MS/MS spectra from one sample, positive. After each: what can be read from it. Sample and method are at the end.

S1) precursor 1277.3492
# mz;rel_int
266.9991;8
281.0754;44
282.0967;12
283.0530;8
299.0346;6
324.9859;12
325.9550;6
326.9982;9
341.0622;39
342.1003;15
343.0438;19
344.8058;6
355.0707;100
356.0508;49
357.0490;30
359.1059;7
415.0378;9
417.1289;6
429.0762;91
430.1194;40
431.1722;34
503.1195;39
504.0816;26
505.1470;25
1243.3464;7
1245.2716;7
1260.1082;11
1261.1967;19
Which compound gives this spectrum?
Likely siloxane background ion. A better scan would help confirm this. Estimated probability 0.93. Retention time: 1562 s.

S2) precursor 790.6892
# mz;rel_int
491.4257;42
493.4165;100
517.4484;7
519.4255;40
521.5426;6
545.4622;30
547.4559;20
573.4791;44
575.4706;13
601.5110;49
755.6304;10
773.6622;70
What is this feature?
Ion formula C49H92NO6+; adduct and structure open. A better scan would help confirm this. Retention time: 1556 s.

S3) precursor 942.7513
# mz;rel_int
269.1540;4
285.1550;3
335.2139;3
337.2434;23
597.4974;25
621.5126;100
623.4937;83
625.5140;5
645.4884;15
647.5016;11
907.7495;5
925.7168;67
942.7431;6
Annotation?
Best ion formula, uncertain: C61H100NO6+. A better scan would help confirm this. Retention time: 1557 s.

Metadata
Sample origin: Homo sapiens
Instrument: LTQ Velos ETD
Method: LC-MS/MS lipidomics positive mode
Material: blood plasma
Clinical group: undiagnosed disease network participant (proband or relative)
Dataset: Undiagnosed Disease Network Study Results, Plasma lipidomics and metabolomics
